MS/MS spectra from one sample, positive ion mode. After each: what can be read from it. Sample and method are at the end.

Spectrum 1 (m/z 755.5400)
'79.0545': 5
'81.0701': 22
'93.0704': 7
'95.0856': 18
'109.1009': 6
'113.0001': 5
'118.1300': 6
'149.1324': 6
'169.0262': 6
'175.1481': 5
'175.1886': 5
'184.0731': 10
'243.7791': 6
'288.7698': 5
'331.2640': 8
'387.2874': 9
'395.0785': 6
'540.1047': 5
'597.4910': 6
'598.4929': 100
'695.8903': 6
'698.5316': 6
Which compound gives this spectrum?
Ion formula probably C42H77NO8P+. What was isolated is the M+1 isotope of that ion. Retention time: 6.8 min.

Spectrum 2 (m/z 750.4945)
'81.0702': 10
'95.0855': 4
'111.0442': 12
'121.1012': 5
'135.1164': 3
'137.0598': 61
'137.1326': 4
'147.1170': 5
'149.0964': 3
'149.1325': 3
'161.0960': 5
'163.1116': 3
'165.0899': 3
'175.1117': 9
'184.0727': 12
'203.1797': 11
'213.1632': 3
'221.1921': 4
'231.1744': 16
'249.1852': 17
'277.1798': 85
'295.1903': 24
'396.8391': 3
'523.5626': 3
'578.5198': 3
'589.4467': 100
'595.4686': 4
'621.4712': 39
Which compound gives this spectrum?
Ranked ion formulas (unconfirmed): C45H68NO8+, score 0.54. If right, neutral C45H67NO8, [M+H]+. If C45H68NO8+: peaks explained: 589.4467 C36H61O6+, 295.1903 C17H27O4+, 277.1798 C17H25O3+, 249.1852 C16H25O2+, 231.1744 C16H23O+, 203.1797 C15H23+, 175.1117 C12H15O+, 161.0960 C11H13O+, 147.1170 C11H15+, 137.0598 C8H9O2+, 121.1012 C9H13+, 111.0442 C6H7O2+, 95.0855 C7H11+, 81.0702 C6H9+. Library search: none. Retention time: 5.1 min.

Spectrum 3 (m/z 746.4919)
'79.0544': 21 = C6H7+
'81.0701': 50 = C6H9+
'83.0857': 24 = C6H11+
'85.1014': 23 = C6H13+
'86.0965': 7 = C5H12N+
'91.0543': 27 = C7H7+
'93.0700': 33 = C7H9+
'95.0857': 50 = C7H11+
'105.0701': 32 = C8H9+
'107.0857': 20 = C8H11+
'109.1014': 41 = C8H13+
'117.0701': 10 = C9H9+
'119.0856': 27 = C9H11+
'121.1013': 8 = C9H13+
'131.0854': 24 = C10H11+
'133.1012': 12 = C10H13+
'145.1012': 20 = C11H13+
'147.1168': 11 = C11H15+
'159.1172': 11 = C12H15+
'184.0733': 74
'239.2357': 8
'313.2735': 41 = C19H37O3+
'315.2360': 9
'467.3725': 22
'571.4718': 100
'574.4858': 9
'589.4458': 8
'603.5320': 10
What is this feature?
Ion formula probably C37H74NNaO10P+. Another ion of the same compound would help confirm this. Confidence 0.68. Retention time: 5.3 min.

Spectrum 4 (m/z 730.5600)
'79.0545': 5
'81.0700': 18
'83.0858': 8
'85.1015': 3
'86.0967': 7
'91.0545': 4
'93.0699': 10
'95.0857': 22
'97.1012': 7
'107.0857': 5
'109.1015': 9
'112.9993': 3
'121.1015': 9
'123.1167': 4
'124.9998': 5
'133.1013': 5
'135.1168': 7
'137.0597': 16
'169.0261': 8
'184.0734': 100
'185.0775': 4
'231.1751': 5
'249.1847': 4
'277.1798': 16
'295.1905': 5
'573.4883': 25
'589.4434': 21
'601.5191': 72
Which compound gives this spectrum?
By mass alone: 135.1168 C10H15+, 121.1015 C9H13+, 109.1015 C8H13+, 97.1012 C7H13+, 95.0857 C7H11+, 93.0699 C7H9+, 86.0967 C5H12N+, 83.0858 C6H11+, 81.0700 C6H9+. Ranked ion formulas (unconfirmed): C42H77NNaO7+, score 0.13. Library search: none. Retention time: 5.3 min.

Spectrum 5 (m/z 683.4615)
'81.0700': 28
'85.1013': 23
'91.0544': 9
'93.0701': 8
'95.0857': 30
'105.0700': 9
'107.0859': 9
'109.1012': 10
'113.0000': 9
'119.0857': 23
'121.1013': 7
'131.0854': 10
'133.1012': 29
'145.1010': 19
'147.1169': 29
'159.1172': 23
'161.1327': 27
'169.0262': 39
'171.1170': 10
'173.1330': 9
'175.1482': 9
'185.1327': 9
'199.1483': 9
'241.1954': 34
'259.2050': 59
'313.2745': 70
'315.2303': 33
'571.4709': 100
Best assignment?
By mass alone: 173.1330 C13H17+, 171.1170 C13H15+, 161.1327 C12H17+, 159.1172 C12H15+, 147.1169 C11H15+, 145.1010 C11H13+, 133.1012 C10H13+, 131.0854 C10H11+, 121.1013 C9H13+, 119.0857 C9H11+, 109.1012 C8H13+, 107.0859 C8H11+, 105.0700 C8H9+, 95.0857 C7H11+, 93.0701 C7H9+, 91.0544 C7H7+, 85.1013 C6H13+, 81.0700 C6H9+. Ranked ion formulas (unconfirmed): C38H64N2NaO7+, score 0.15. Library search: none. Retention time: 5.2 min.

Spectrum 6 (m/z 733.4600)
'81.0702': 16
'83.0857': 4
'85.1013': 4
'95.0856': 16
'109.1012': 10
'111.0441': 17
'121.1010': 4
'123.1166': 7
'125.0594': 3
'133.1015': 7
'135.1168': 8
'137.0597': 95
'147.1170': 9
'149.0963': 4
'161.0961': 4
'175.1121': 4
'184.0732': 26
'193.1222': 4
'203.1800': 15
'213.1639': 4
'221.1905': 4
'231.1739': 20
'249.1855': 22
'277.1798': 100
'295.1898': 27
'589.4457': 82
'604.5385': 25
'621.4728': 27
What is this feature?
By mass alone: 147.1170 C11H15+, 135.1168 C10H15+, 133.1015 C10H13+, 123.1166 C9H15+, 111.0441 C6H7O2+, 109.1012 C8H13+, 95.0856 C7H11+, 81.0702 C6H9+. Formula: undetermined. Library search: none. Retention time: 5.2 min.

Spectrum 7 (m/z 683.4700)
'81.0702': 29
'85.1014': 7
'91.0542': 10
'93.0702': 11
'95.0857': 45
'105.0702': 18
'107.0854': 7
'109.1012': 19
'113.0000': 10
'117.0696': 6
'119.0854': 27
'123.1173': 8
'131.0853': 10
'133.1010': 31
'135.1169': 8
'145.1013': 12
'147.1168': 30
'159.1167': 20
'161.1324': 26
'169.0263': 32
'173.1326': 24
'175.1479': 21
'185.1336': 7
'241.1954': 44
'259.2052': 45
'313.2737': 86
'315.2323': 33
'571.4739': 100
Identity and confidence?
By mass alone: 173.1326 C13H17+, 161.1324 C12H17+, 159.1167 C12H15+, 147.1168 C11H15+, 145.1013 C11H13+, 135.1169 C10H15+, 133.1010 C10H13+, 131.0853 C10H11+, 123.1173 C9H15+, 119.0854 C9H11+, 117.0696 C9H9+, 109.1012 C8H13+, 107.0854 C8H11+, 105.0702 C8H9+, 95.0857 C7H11+, 93.0702 C7H9+, 91.0542 C7H7+, 85.1014 C6H13+, 81.0702 C6H9+. Formula: undetermined. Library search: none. Retention time: 5.2 min.

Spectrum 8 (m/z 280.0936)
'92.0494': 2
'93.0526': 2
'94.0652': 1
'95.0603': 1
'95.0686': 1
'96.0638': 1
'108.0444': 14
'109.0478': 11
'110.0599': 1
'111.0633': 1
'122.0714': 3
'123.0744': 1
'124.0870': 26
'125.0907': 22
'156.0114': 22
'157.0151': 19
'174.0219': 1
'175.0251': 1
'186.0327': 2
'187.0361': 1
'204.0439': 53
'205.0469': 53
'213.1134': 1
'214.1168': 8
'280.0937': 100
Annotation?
By mass alone: 124.0870 C6H10N3+, 108.0444 C6H6NO+. Formula: undetermined. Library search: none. Retention time: 2.0 min.

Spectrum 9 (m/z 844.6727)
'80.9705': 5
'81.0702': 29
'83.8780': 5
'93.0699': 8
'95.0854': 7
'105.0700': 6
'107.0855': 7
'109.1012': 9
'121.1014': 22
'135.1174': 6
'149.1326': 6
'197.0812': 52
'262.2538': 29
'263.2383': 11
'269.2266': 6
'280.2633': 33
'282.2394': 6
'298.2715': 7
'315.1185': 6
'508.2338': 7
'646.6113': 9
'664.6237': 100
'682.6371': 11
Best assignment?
By mass alone: 149.1326 C11H17+, 135.1174 C10H15+, 121.1014 C9H13+, 109.1012 C8H13+, 107.0855 C8H11+, 105.0700 C8H9+, 95.0854 C7H11+, 93.0699 C7H9+, 81.0702 C6H9+. Formula: undetermined. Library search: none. Retention time: 7.3 min.

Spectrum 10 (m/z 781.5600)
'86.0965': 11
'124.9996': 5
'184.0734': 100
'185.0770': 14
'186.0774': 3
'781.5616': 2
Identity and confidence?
Tentatively the lipid PC 36:5 (C44H78NO8P, [M+H]+). What was isolated is the M+1 isotope of that ion. Confidence 0.65. Retention time: 5.8 min.

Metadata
Organism or sample type: Cucumis melo
MS platform: Q Exactive
Sample: material: root, end section; time: 5 days
Data set: bacterized roots
Tags: Bacterized melon roots
Repository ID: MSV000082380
